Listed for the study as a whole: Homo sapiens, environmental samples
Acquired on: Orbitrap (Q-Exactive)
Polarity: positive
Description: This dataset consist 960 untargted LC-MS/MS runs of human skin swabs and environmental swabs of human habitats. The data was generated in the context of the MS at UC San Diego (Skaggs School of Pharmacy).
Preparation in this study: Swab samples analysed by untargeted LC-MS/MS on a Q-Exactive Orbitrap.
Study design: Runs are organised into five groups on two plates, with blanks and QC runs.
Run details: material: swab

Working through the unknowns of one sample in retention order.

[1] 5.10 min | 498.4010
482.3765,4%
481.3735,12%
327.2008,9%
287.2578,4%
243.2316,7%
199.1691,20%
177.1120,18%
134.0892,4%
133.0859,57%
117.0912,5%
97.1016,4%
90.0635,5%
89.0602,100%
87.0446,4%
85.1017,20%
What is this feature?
[M+NH4]+ of C25H52O8; a weak lead is CCCCCCCCCCCOCCOCCOCCOCCOCCOCCOCCO or something close to it. Likely class: Organooxygen compounds.
Ranked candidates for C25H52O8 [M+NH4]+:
CCCCCCCCCCCOCCOCCOCCOCCOCCOCCOCCO, p=0.55
none of these, p=0.45
Peaks:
481.3735: C25H53O8+ (loss of NH3)
327.2008: C14H31O8+
243.2316: C15H31O2+
199.1691: C12H23O2+
177.1120: C8H17O4+
133.0859: C6H13O3+
117.0912: C6H13O2+
97.1016: C7H13+
89.0602: C4H9O2+
87.0446: C4H7O2+
85.1017: C6H13+

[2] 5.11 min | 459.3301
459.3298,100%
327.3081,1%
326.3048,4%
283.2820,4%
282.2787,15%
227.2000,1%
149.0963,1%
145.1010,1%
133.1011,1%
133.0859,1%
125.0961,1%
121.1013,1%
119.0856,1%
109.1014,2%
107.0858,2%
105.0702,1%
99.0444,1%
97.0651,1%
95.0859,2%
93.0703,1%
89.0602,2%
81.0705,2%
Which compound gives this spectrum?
Tentative composition C23H48NaO7+. Another ion of the same compound would help confirm this.

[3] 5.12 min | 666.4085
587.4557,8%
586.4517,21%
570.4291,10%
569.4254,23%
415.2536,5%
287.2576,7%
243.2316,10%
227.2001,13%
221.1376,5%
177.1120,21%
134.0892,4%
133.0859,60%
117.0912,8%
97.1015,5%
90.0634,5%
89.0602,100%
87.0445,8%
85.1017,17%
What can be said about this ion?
C29H64NO13S+; most likely C29H60O13S as [M+NH4]+. No structure assigned. Likely class: Organic sulfuric acids and derivatives.
Ranked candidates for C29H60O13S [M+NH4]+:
CCCCCCCCCCCOCCOCCOCCOCCOCCOCCOCCOCCOCCOS(=O)(=O)O (in silico), p=0.15
none of these, p=0.85
Peaks:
569.4254: C29H61O10+ (loss of H3NO3S)
415.2536: C18H39O10+
287.2576: C17H35O3+
243.2316: C15H31O2+
227.2001: C14H27O2+
221.1376: C10H21O5+
177.1120: C8H17O4+
133.0859: C6H13O3+
117.0912: C6H13O2+
97.1015: C7H13+
89.0602: C4H9O2+
87.0445: C4H7O2+
85.1017: C6H13+

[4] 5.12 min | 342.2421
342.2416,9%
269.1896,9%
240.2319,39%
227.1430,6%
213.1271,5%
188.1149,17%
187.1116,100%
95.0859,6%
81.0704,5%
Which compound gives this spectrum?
Tentative composition C22H32NO2+.
Peaks:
342.2416: C22H32NO2+ (precursor)
269.1896: C19H25O+ (loss of C3H7NO)
227.1430: C16H19O+
213.1271: C15H17O+
187.1116: C13H15O+
95.0859: C7H11+
81.0704: C6H9+

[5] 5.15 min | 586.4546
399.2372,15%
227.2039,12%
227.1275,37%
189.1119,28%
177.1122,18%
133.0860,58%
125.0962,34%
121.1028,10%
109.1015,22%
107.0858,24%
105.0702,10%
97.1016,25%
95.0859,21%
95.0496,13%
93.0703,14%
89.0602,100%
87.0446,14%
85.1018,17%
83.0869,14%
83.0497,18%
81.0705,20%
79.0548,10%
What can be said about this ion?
Low-mass fragments fit 133.0860 C6H13O3+, 125.0962 C8H13O+, 109.1015 C8H13+, 107.0858 C8H11+, 105.0702 C8H9+, 97.1016 C7H13+, 95.0859 C7H11+, 95.0496 C6H7O+, 93.0703 C7H9+, 89.0602 C4H9O2+, 87.0446 C4H7O2+, 85.1018 C6H13+, 83.0497 C5H7O+, 81.0705 C6H9+, 79.0548 C6H7+.

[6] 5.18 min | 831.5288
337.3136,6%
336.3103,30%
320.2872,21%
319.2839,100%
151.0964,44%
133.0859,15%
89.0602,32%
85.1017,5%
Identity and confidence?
Low-mass fragments fit 133.0859 C6H13O3+, 89.0602 C4H9O2+.

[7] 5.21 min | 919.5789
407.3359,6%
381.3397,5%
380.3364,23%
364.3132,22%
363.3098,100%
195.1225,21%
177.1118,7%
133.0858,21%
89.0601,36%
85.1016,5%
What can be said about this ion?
Low-mass fragments fit 133.0858 C6H13O3+, 89.0601 C4H9O2+, 85.1016 C6H13+.

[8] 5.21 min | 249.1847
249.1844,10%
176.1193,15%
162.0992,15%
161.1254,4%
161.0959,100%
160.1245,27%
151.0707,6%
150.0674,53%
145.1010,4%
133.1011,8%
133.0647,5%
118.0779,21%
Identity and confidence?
C16H25O2+; most likely C16H24O2 as [M+H]+. No structure assigned.
Peaks:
249.1844: C16H25O2+ (precursor)
176.1193: C12H16O+•
161.0959: C11H13O+ (loss of C5H12O)
160.1245: C12H16+•
150.0674: C9H10O2+•
145.1010: C11H13+
133.1011: C10H13+
133.0647: C9H9O+
118.0779: C9H10+•

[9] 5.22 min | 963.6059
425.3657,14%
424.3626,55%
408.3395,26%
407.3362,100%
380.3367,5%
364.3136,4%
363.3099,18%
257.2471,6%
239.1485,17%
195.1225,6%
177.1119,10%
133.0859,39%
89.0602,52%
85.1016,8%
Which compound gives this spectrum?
Low-mass fragments fit 133.0859 C6H13O3+, 89.0602 C4H9O2+, 85.1016 C6H13+.

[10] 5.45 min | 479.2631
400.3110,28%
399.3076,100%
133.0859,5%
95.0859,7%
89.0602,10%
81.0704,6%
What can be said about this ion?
Likely CCCCCCCCCCCCCOCCOCCOCCOCCOS(=O)(=O)O or a close isomer (C21H44O8S, [M+Na]+).
Ranked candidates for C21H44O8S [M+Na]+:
CCCCCCCCCCCCCOCCOCCOCCOCCOS(=O)(=O)O, p=0.73
none of these, p=0.27
Peaks:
399.3076: C21H44NaO5+ (loss of SO3)
133.0859: C6H13O3+
95.0859: C7H11+
89.0602: C4H9O2+
81.0704: C6H9+

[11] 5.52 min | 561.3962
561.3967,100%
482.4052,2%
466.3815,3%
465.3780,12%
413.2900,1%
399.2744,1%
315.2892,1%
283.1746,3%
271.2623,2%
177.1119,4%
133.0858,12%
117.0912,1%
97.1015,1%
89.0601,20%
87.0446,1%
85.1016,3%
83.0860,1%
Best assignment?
Tentative composition C28H58NaO9+.
Ranked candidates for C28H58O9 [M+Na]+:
Octaethylene glycol monododecyl ether, CCCCCCCCCCCCOCCOCCOCCOCCOCCOCCOCCOCCO, p=0.47
none of these, p=0.53
Peaks:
561.3967: C28H58NaO9+ (precursor)
465.3780: C25H53O7+ (loss of C3H5NaO2)
315.2892: C19H39O3+
283.1746: C12H27O7+
271.2623: C17H35O2+
177.1119: C8H17O4+
133.0858: C6H13O3+
117.0912: C6H13O2+
97.1015: C7H13+
89.0601: C4H9O2+
87.0446: C4H7O2+
85.1016: C6H13+
83.0860: C6H11+

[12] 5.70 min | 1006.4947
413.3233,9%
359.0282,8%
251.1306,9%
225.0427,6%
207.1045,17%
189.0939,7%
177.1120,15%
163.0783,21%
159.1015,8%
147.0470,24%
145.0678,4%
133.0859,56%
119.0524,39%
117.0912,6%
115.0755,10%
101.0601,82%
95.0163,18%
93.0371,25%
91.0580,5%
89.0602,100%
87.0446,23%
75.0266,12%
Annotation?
Low-mass fragments fit 159.1015 C8H15O3+, 133.0859 C6H13O3+, 117.0912 C6H13O2+, 115.0755 C6H11O2+, 101.0601 C5H9O2+, 89.0602 C4H9O2+, 87.0446 C4H7O2+.

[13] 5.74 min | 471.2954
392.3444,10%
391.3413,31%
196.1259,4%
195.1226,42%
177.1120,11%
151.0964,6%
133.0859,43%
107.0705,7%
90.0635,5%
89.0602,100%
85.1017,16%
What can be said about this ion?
[M+H]+ of C22H46O8S; a weak lead is CCCCCCCCCCCCCCOCCOCCOCCOCCOS(=O)(=O)O or something close to it. Likely class: Organic sulfuric acids and derivatives.
Ranked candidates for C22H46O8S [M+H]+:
CCCCCCCCCCCCCCOCCOCCOCCOCCOS(=O)(=O)O, p=0.53
none of these, p=0.47
Peaks:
391.3413: C22H47O5+ (loss of SO3)
195.1226: C8H19O5+
177.1120: C8H17O4+
151.0964: C6H15O4+
133.0859: C6H13O3+
107.0705: C4H11O3+
89.0602: C4H9O2+
85.1017: C6H13+

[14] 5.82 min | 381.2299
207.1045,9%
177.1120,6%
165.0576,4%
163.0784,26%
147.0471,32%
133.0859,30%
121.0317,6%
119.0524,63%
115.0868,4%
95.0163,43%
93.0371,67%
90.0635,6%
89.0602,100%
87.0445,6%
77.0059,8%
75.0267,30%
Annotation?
Tentative formulas, best first: C18H37O6S+ 0.78. The first would be C18H36O6S as [M+H]+. If C18H37O6S+: fragment formulas: 207.1045 C9H19O3S+, 177.1120 C8H17O4+, 165.0576 C6H13O3S+, 163.0784 C7H15O2S+, 147.0471 C6H11O2S+, 133.0859 C6H13O3+, 121.0317 C4H9O2S+, 119.0524 C5H11OS+, 95.0163 C2H7O2S+, 93.0371 C3H9OS+, 89.0602 C4H9O2+, 87.0445 C4H7O2+, 77.0059 C2H5OS+, 75.0267 C3H7S+.

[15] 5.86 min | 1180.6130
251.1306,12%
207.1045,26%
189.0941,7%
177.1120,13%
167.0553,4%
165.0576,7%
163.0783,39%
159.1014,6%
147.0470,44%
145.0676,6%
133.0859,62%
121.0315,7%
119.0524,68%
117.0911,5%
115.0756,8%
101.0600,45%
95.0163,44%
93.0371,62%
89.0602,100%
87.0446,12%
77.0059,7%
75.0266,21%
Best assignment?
Low-mass fragments fit 133.0859 C6H13O3+, 117.0911 C6H13O2+, 115.0756 C6H11O2+, 101.0600 C5H9O2+, 89.0602 C4H9O2+, 87.0446 C4H7O2+.
